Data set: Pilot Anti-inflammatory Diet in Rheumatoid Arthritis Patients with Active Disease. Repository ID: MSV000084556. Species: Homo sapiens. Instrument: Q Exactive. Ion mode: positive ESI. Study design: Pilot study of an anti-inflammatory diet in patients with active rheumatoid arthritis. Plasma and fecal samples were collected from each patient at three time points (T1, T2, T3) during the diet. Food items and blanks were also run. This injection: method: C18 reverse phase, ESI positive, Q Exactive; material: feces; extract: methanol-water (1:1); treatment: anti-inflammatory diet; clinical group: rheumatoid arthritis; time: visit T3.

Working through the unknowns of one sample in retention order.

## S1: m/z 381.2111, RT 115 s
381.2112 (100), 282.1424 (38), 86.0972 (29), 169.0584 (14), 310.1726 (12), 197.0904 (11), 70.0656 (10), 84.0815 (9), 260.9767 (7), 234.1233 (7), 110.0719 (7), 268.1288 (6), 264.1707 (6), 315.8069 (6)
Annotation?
Tentative composition C16H30N4NaO5+.
Possible structures for C16H30N4O5 [M+Na]+ (probability): CCC(C)C(N)C(=O)NC(C(=O)NCC(=O)NCC(=O)O)C(C)CC (0.07); Ile-Val-Gln, CCC(C)C(N)C(=O)NC(C(=O)NC(CCC(N)=O)C(=O)O)C(C)C (0.05); CC(C)CC(N)C(=O)NC(C)C(=O)NCC(=O)NC(C(=O)O)C(C)C (0.05); other (0.83)
Peak assignments: 70.0656 C4H8N+; 84.0815 C5H10N+; 86.0972 C5H12N+; 110.0719 C5H8N3+; 169.0584 C5H10N2NaO3+; 197.0904 C7H14N2NaO3+; 264.1707 C14H22N3O2+; 268.1288 C12H18N3O4+; 282.1424 C11H21N3NaO4+; 381.2112 C16H30N4NaO5+ (precursor)

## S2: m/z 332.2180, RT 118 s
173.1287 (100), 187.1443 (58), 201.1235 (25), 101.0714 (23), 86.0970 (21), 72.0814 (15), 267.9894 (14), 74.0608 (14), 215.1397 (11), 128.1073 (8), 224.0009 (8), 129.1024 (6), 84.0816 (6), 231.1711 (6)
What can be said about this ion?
C15H30N3O5+; most likely C15H29N3O5 as [M+H]+. No structure assigned.
Possible structures for C15H29N3O5 [M+H]+ (probability): Thr-Val-Leu, CC(C)CC(NC(=O)C(NC(=O)C(N)C(C)O)C(C)C)C(=O)O (0.20); Thr-Val-Ile, CCC(C)C(NC(=O)C(NC(=O)C(N)C(C)O)C(C)C)C(=O)O (0.14); other (0.66)
Peak assignments: 72.0814 C4H10N+; 74.0608 C3H8NO+; 84.0816 C5H10N+; 86.0970 C5H12N+; 101.0714 C4H9N2O+; 128.1073 C7H14NO+; 129.1024 C6H13N2O+; 173.1287 C8H17N2O2+; 187.1443 C9H19N2O2+; 201.1235 C9H17N2O3+; 215.1397 C10H19N2O3+; 231.1711 C11H23N2O3+

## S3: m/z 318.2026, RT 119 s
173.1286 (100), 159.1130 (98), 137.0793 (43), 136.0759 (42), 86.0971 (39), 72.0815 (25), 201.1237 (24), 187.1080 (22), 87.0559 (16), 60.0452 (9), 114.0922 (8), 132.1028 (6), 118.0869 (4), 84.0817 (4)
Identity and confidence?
[M+H]+ of C14H27N3O5; a weak lead is Ser-Val-Leu, CC(C)CC(NC(=O)C(NC(=O)C(N)CO)C(C)C)C(=O)O or something close to it. Class: Carboxylic acids and derivatives.
Possible structures for C14H27N3O5 [M+H]+ (probability): Ser-Val-Ile, CCC(C)C(NC(=O)C(NC(=O)C(N)CO)C(C)C)C(=O)O (0.20); Ser-Val-Leu, CC(C)CC(NC(=O)C(NC(=O)C(N)CO)C(C)C)C(=O)O (0.15); Ser-Leu-Val, CC(C)CC(NC(=O)C(N)CO)C(=O)NC(C(=O)O)C(C)C (0.07); other (0.58)
Peak assignments: 60.0452 C2H6NO+; 72.0815 C4H10N+; 84.0817 C5H10N+; 86.0971 C5H12N+; 87.0559 C3H7N2O+; 114.0922 C6H12NO+; 118.0869 C5H12NO2+; 132.1028 C6H14NO2+; 136.0759 C8H10NO+; 159.1130 C7H15N2O2+; 173.1286 C8H17N2O2+; 187.1080 C8H15N2O3+; 201.1237 C9H17N2O3+

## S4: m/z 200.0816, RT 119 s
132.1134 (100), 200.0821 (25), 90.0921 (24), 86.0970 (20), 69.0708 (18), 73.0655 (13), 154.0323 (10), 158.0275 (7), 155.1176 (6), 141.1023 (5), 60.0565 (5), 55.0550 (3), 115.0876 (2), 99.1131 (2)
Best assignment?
Fragments with one fitting formula: 132.1134 C5H14N3O+, 90.0921 C4H12NO+. Formula: undetermined. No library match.

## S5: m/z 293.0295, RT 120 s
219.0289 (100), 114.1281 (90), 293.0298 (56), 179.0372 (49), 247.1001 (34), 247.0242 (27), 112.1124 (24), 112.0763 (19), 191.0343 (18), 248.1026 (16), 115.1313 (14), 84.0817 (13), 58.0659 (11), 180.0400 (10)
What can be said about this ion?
Precursor loses CH2O2 to 247.0242, C2H2O3 to 219.0289. Formula: undetermined. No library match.

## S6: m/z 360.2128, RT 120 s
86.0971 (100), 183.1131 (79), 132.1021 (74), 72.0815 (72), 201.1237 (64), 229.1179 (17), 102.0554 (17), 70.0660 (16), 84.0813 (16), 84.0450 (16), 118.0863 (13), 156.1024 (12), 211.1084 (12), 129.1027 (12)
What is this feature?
[M+H]+ of C16H29N3O6; a weak lead is Glu-Val-Leu, CC(C)CC(NC(=O)C(NC(=O)C(N)CCC(=O)O)C(C)C)C(=O)O or something close to it. Class: Polypeptides.
Possible structures for C16H29N3O6 [M+H]+ (probability): Glu-Val-Ile, CCC(C)C(NC(=O)C(NC(=O)C(N)CCC(=O)O)C(C)C)C(=O)O (0.30); Glu-Val-Leu, CC(C)CC(NC(=O)C(NC(=O)C(N)CCC(=O)O)C(C)C)C(=O)O (0.10); other (0.60)
Peak assignments: 70.0660 C4H8N+; 72.0815 C4H10N+; 84.0450 C4H6NO+; 84.0813 C5H10N+; 86.0971 C5H12N+; 102.0554 C4H8NO2+; 118.0863 C5H12NO2+; 129.1027 C6H13N2O+; 132.1021 C6H14NO2+; 156.1024 C8H14NO2+; 183.1131 C9H15N2O2+; 201.1237 C9H17N2O3+; 211.1084 C10H15N2O3+; 229.1179 C10H17N2O4+

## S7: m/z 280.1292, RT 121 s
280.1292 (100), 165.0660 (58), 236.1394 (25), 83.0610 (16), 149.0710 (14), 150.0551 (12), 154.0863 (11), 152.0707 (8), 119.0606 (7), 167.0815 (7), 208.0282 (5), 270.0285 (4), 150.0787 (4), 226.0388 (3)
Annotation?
Precursor loses CO2 to 236.1394. Tentative formulas, best first: C13H18N3O4+ 0.73. Top candidate: [M+H]+ of C13H17N3O4. Assuming C13H18N3O4+: main product ions: 236.1394 C12H18N3O2+, 167.0815 C8H11N2O2+, 165.0660 C8H9N2O2+, 154.0863 C8H12NO2+, 152.0707 C8H10NO2+, 150.0551 C8H8NO2+, 149.0710 C8H9N2O+, 119.0606 C7H7N2+, 83.0610 C4H7N2+. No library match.

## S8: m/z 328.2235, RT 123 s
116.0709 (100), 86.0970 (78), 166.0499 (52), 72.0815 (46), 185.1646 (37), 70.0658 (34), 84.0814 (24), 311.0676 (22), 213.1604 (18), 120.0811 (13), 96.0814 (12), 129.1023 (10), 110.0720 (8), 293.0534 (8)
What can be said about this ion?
[M+H]+ of C16H29N3O4; a weak lead is Leu-Val-Pro, CC(C)CC(N)C(=O)NC(C(=O)N1CCCC1C(=O)O)C(C)C or something close to it. Class: Carboxylic acids and derivatives.
Possible structures for C16H29N3O4 [M+H]+ (probability): Ile-Val-Pro, CCC(C)C(N)C(=O)NC(C(=O)N1CCCC1C(=O)O)C(C)C (0.10); Val-Ile-Pro, CCC(C)C(NC(=O)C(N)C(C)C)C(=O)N1CCCC1C(=O)O (0.08); Leu-Val-Pro, CC(C)CC(N)C(=O)NC(C(=O)N1CCCC1C(=O)O)C(C)C (0.06); Val-Leu-Pro, CC(C)CC(NC(=O)C(N)C(C)C)C(=O)N1CCCC1C(=O)O (0.04); other (0.72)
Peak assignments: 70.0658 C4H8N+; 72.0815 C4H10N+; 84.0814 C5H10N+; 86.0970 C5H12N+; 96.0814 C6H10N+; 110.0720 C5H8N3+; 116.0709 C5H10NO2+; 120.0811 C8H10N+; 129.1023 C6H13N2O+; 166.0499 C8H8NO3+; 185.1646 C10H21N2O+; 213.1604 C11H21N2O2+

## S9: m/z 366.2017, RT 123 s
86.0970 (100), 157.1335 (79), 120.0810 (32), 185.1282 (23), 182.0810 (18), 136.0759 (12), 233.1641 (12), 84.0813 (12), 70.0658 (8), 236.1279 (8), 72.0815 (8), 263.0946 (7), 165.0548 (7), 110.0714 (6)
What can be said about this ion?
[M+H]+ of C18H27N3O5; a weak lead is Ala-Ile-Tyr, CCC(C)C(NC(=O)C(C)N)C(=O)NC(Cc1ccc(O)cc1)C(=O)O or something close to it.
Possible structures for C18H27N3O5 [M+H]+ (probability): Ile-Ala-Tyr, CCC(C)C(N)C(=O)NC(C)C(=O)NC(Cc1ccc(O)cc1)C(=O)O (0.17); Ala-Ile-Tyr, CCC(C)C(NC(=O)C(C)N)C(=O)NC(Cc1ccc(O)cc1)C(=O)O (0.10); Leu-Ala-Tyr, CC(C)CC(N)C(=O)NC(C)C(=O)NC(Cc1ccc(O)cc1)C(=O)O (0.06); other (0.67)
Peak assignments: 70.0658 C4H8N+; 72.0815 C4H10N+; 84.0813 C5H10N+; 86.0970 C5H12N+; 110.0714 C5H8N3+; 120.0810 C8H10N+; 136.0759 C8H10NO+; 157.1335 C8H17N2O+; 165.0548 C9H9O3+; 182.0810 C9H12NO3+; 185.1282 C9H17N2O2+; 236.1279 C13H18NO3+

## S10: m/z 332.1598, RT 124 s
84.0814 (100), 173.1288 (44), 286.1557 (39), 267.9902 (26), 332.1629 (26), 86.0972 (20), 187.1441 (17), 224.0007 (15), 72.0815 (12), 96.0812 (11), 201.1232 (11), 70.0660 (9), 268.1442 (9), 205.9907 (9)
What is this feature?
Precursor loses CH2O2 to 286.1557. Tentative formulas, best first: C17H22N3O4+ 0.65. Top candidate: [M+H]+ of C17H21N3O4. Assuming C17H22N3O4+: peaks explained: 286.1557 C16H20N3O2+, 268.1442 C16H18N3O+, 201.1232 C9H17N2O3+, 173.1288 C8H17N2O2+, 96.0812 C6H10N+, 86.0972 C5H12N+, 84.0814 C5H10N+, 72.0815 C4H10N+, 70.0660 C4H8N+. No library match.

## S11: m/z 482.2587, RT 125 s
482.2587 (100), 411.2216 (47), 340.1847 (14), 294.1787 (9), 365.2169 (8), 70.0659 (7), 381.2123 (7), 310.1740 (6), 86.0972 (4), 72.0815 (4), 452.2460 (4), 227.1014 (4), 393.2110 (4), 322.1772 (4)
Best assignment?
Tentative composition C20H37N5NaO7+.
Peak assignments: 70.0659 C4H8N+; 72.0815 C4H10N+; 86.0972 C5H12N+; 310.1740 C13H25N3NaO4+; 340.1847 C14H27N3NaO5+; 365.2169 C16H30N4NaO4+; 381.2123 C16H30N4NaO5+; 393.2110 C17H30N4NaO5+; 411.2216 C17H32N4NaO6+; 482.2587 C20H37N5NaO7+ (precursor)

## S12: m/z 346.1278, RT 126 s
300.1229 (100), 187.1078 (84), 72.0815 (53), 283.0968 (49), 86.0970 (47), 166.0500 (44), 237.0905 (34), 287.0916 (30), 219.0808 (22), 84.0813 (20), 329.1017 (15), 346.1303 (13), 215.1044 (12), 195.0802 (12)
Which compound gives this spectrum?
Precursor loses NH3 to 329.1017, CH2O2 to 300.1229. Fragments with one fitting formula: 86.0970 C5H12N+, 84.0813 C5H10N+, 72.0815 C4H10N+. Formula: undetermined. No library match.

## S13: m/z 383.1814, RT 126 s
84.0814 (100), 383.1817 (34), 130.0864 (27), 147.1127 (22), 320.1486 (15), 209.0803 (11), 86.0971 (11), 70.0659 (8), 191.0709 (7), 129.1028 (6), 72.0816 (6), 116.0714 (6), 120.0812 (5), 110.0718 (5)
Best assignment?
C18H27N2O7+; most likely C18H26N2O7 as [M+H]+. No structure assigned. Class: Carboxylic acids and derivatives.
Peak assignments: 70.0659 C4H8N+; 72.0816 C4H10N+; 84.0814 C5H10N+; 86.0971 C5H12N+; 116.0714 C5H10NO2+; 120.0812 C8H10N+; 129.1028 C6H13N2O+; 130.0864 C6H12NO2+; 147.1127 C6H15N2O2+; 191.0709 C11H11O3+; 209.0803 C11H13O4+; 320.1486 C17H22NO5+; 383.1817 C18H27N2O7+ (precursor)

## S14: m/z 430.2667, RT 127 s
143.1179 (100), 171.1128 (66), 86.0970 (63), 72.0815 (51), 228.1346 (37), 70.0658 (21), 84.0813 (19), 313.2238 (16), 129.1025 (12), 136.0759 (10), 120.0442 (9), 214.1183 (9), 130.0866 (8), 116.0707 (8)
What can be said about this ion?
Tentative composition C19H36N5O6+.
Peak assignments: 70.0658 C4H8N+; 72.0815 C4H10N+; 84.0813 C5H10N+; 86.0970 C5H12N+; 116.0707 C5H10NO2+; 120.0442 C7H6NO+; 129.1025 C6H13N2O+; 130.0866 C6H12NO2+; 136.0759 C8H10NO+; 143.1179 C7H15N2O+; 171.1128 C8H15N2O2+; 214.1183 C9H16N3O3+; 228.1346 C10H18N3O3+; 313.2238 C15H29N4O3+

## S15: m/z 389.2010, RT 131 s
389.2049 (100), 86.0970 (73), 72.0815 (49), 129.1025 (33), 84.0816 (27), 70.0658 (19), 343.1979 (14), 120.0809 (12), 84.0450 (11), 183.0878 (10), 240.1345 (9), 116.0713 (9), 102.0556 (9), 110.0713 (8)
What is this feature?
Fragments with one fitting formula: 129.1025 C6H13N2O+, 120.0809 C8H10N+, 116.0713 C5H10NO2+, 110.0713 C5H8N3+, 102.0556 C4H8NO2+, 86.0970 C5H12N+, 84.0816 C5H10N+, 84.0450 C4H6NO+, 72.0815 C4H10N+, 70.0658 C4H8N+. Formula: undetermined. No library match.

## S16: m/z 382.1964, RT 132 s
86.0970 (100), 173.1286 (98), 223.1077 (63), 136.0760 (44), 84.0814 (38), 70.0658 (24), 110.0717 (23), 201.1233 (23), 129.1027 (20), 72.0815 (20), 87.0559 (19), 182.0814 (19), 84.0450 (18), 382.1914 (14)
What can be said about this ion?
C18H28N3O6+; most likely C18H27N3O6 as [M+H]+. No structure assigned. Class: Polypeptides.
Possible structures for C18H27N3O6 [M+H]+ (probability): Ser-Leu-Tyr, CC(C)CC(NC(=O)C(N)CO)C(=O)NC(Cc1ccc(O)cc1)C(=O)O (0.30); Ser-Ile-Tyr, CCC(C)C(NC(=O)C(N)CO)C(=O)NC(Cc1ccc(O)cc1)C(=O)O (0.12); other (0.58)
Peak assignments: 70.0658 C4H8N+; 72.0815 C4H10N+; 84.0450 C4H6NO+; 84.0814 C5H10N+; 86.0970 C5H12N+; 87.0559 C3H7N2O+; 110.0717 C5H8N3+; 129.1027 C6H13N2O+; 136.0760 C8H10NO+; 173.1286 C8H17N2O2+; 182.0814 C9H12NO3+; 201.1233 C9H17N2O3+; 223.1077 C11H15N2O3+

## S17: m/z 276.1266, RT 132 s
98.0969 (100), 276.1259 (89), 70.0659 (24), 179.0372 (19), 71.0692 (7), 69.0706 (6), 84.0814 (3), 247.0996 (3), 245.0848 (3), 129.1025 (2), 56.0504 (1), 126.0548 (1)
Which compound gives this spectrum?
C15H19ClN3+; most likely C15H18ClN3 as [M+H]+. No structure assigned.
Possible structures for C15H18ClN3 [M+H]+ (probability): N-(azepan-4-yl)-7-chloroquinolin-4-amine, Clc1ccc2c(NC3CCCNCC3)ccnc2c1 (0.14); 7-chloro-N-(4-methylpiperidin-4-yl)quinolin-4-amine, CC1(Nc2ccnc3cc(Cl)ccc23)CCNCC1 (0.04); other (0.82)
Peak assignments: 69.0706 C5H9+; 70.0659 C4H8N+; 98.0969 C6H12N+; 179.0372 C9H8ClN2+; 276.1259 C15H19ClN3+ (precursor)

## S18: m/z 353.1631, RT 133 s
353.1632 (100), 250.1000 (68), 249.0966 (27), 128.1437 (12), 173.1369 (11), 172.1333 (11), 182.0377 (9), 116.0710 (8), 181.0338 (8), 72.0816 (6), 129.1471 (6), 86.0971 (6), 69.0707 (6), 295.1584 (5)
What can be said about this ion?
Fragments with one fitting formula: 172.1333 C9H18NO2+, 128.1437 C8H18N+, 116.0710 C5H10NO2+, 86.0971 C5H12N+. Formula: undetermined. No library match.

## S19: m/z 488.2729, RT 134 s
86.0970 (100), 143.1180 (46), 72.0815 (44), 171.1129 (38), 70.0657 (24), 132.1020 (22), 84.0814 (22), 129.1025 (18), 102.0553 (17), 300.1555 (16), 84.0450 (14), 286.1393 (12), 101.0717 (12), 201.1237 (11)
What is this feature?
C21H38N5O8+; most likely C21H37N5O8 as [M+H]+. No structure assigned.
Peak assignments: 70.0657 C4H8N+; 72.0815 C4H10N+; 84.0450 C4H6NO+; 84.0814 C5H10N+; 86.0970 C5H12N+; 101.0717 C4H9N2O+; 102.0553 C4H8NO2+; 129.1025 C6H13N2O+; 132.1020 C6H14NO2+; 143.1180 C7H15N2O+; 171.1129 C8H15N2O2+; 201.1237 C9H17N2O3+; 286.1393 C12H20N3O5+; 300.1555 C13H22N3O5+

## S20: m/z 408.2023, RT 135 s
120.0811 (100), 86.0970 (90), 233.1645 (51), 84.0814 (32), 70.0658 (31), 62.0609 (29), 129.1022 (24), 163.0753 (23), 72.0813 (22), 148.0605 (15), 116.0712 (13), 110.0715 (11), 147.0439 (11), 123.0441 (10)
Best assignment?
C21H30NO7+; most likely C21H29NO7 as [M+H]+. No structure assigned. A better scan would help confirm this.
Peak assignments: 62.0609 C2H8NO+; 70.0658 C4H8N+; 72.0813 C4H10N+; 84.0814 C5H10N+; 86.0970 C5H12N+; 116.0712 C5H10NO2+; 120.0811 C8H10N+; 123.0441 C7H7O2+; 147.0439 C9H7O2+; 148.0605 C5H10NO4+; 163.0753 C10H11O2+

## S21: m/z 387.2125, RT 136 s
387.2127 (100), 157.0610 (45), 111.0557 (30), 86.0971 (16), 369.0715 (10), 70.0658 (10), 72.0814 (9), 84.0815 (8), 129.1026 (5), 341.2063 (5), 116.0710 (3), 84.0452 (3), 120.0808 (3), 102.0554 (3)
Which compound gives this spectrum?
Tentative composition C18H31N2O7+.
Peak assignments: 70.0658 C4H8N+; 72.0814 C4H10N+; 84.0452 C4H6NO+; 84.0815 C5H10N+; 86.0971 C5H12N+; 102.0554 C4H8NO2+; 111.0557 C5H7N2O+; 116.0710 C5H10NO2+; 120.0808 C8H10N+; 129.1026 C6H13N2O+; 157.0610 C6H9N2O3+; 341.2063 C17H29N2O5+; 387.2127 C18H31N2O7+ (precursor)

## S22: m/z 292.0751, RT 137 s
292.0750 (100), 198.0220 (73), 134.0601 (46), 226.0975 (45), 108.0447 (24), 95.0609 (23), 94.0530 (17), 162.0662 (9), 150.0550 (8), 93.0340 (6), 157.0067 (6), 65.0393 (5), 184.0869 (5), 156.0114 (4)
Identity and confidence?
Likely CC(=O)Nc1ccc(S(=O)(=O)Nc2ccccn2)cc1 (C13H13N3O3S, [M+H]+). Class: Benzene and substituted derivatives.
Possible structures for C13H13N3O3S [M+H]+ (probability): CC(=O)Nc1ccc(S(=O)(=O)Nc2ccccn2)cc1 (0.82); other (0.18)
Peak assignments: 65.0393 C5H5+; 93.0340 C6H5O+; 94.0530 C5H6N2+•; 95.0609 C5H7N2+; 108.0447 C6H6NO+; 134.0601 C8H8NO+; 150.0550 C8H8NO2+; 156.0114 C6H6NO2S+; 157.0067 C5H5N2O2S+; 162.0662 C8H8N3O+; 184.0869 C11H10N3+; 198.0220 C8H8NO3S+; 226.0975 C13H12N3O+; 292.0750 C13H14N3O3S+ (precursor)

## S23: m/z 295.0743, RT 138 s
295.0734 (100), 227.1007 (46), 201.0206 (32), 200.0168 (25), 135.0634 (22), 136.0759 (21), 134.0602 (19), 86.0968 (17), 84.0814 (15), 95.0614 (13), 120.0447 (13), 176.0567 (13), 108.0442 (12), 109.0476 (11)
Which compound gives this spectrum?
Fragments with one fitting formula: 136.0759 C8H10NO+, 108.0442 C6H6NO+, 86.0968 C5H12N+, 84.0814 C5H10N+. Formula: undetermined. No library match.

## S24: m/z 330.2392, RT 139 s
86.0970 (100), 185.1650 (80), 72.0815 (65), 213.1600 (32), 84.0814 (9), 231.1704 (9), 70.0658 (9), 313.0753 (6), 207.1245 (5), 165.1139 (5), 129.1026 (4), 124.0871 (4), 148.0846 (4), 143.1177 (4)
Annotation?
C16H32N3O4+; most likely C16H31N3O4 as [M+H]+. No structure assigned.
Possible structures for C16H31N3O4 [M+H]+ (probability): Leu-Val-Val, CC(C)CC(N)C(=O)NC(C(=O)NC(C(=O)O)C(C)C)C(C)C (0.11); Ile-Val-Val, CCC(C)C(N)C(=O)NC(C(=O)NC(C(=O)O)C(C)C)C(C)C (0.05); Val-Ile-Val, CCC(C)C(NC(=O)C(N)C(C)C)C(=O)NC(C(=O)O)C(C)C (0.05); Val-Leu-Val, CC(C)CC(NC(=O)C(N)C(C)C)C(=O)NC(C(=O)O)C(C)C (0.03); other (0.76)
Peak assignments: 70.0658 C4H8N+; 72.0815 C4H10N+; 84.0814 C5H10N+; 86.0970 C5H12N+; 124.0871 C6H10N3+; 129.1026 C6H13N2O+; 185.1650 C10H21N2O+; 213.1600 C11H21N2O2+; 231.1704 C11H23N2O3+

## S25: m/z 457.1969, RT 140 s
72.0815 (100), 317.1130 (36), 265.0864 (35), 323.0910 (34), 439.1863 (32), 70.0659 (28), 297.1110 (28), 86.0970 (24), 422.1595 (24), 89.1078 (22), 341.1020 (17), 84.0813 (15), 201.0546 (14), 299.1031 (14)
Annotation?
Precursor loses H2O to 439.1863, H2O + NH3 to 422.1595. Fragments with one fitting formula: 89.1078 C4H13N2+, 86.0970 C5H12N+, 84.0813 C5H10N+, 72.0815 C4H10N+. Formula: undetermined. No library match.

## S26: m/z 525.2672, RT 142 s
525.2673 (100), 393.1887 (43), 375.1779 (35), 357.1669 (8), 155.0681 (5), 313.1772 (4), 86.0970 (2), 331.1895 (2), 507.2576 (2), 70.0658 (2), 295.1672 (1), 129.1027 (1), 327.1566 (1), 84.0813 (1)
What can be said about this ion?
Tentative composition C25H42NaO10+.
Peak assignments: 155.0681 C6H12NaO3+; 313.1772 C18H26NaO3+; 331.1895 C18H28NaO4+; 375.1779 C19H28NaO6+; 393.1887 C19H30NaO7+; 525.2673 C25H42NaO10+ (precursor)

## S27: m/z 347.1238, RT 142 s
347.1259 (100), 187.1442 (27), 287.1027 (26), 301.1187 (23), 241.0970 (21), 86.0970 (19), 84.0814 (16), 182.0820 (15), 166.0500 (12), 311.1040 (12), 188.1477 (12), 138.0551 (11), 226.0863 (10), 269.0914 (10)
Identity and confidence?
Tentative composition C17H19N2O6+.
Peak assignments: 84.0814 C5H10N+; 86.0970 C5H12N+; 138.0551 C7H8NO2+; 166.0500 C8H8NO3+; 182.0820 C9H12NO3+; 226.0863 C14H12NO2+; 241.0970 C14H13N2O2+; 287.1027 C15H15N2O4+; 301.1187 C16H17N2O4+; 311.1040 C17H15N2O4+; 347.1259 C17H19N2O6+ (precursor)

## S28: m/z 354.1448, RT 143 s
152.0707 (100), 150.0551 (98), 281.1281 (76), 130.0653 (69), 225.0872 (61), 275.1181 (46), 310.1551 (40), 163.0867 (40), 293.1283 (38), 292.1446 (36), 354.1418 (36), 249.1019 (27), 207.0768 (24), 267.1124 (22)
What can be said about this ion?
C19H20N3O4+; most likely C19H19N3O4 as [M+H]+. No structure assigned.
Possible structures for C19H19N3O4 [M+H]+ (probability): Cc1ncc(CO)c(C2NC(C(=O)O)Cc3c2[nH]c2ccccc32)c1O (0.46); Cc1ncc(CO)c(C=NC(Cc2c[nH]c3ccccc23)C(=O)O)c1O (0.09); O=C(O)C1=CC(=CC=NC(Cc2c[nH]c3ccccc23)C(=O)O)CCN1 (0.03); other (0.42)
Peak assignments: 130.0653 C9H8N+; 150.0551 C8H8NO2+; 152.0707 C8H10NO2+; 163.0867 C9H11N2O+; 207.0768 C10H11N2O3+; 225.0872 C10H13N2O4+; 249.1019 C16H13N2O+; 267.1124 C16H15N2O2+; 275.1181 C18H15N2O+; 281.1281 C17H17N2O2+; 292.1446 C18H18N3O+; 293.1283 C18H17N2O2+; 310.1551 C18H20N3O2+; 354.1418 C19H20N3O4+ (precursor)

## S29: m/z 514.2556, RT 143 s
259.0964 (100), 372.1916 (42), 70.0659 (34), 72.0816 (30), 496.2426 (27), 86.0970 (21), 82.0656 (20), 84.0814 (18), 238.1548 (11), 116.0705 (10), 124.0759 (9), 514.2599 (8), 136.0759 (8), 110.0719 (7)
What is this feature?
Tentative composition C27H36N3O7+. This ion alone may not settle the call.
Peak assignments: 70.0659 C4H8N+; 72.0816 C4H10N+; 82.0656 C5H8N+; 84.0814 C5H10N+; 86.0970 C5H12N+; 110.0719 C5H8N3+; 116.0705 C5H10NO2+; 124.0759 C7H10NO+; 136.0759 C8H10NO+; 238.1548 C12H20N3O2+; 259.0964 C15H15O4+; 372.1916 C20H26N3O4+; 514.2599 C27H36N3O7+ (precursor)
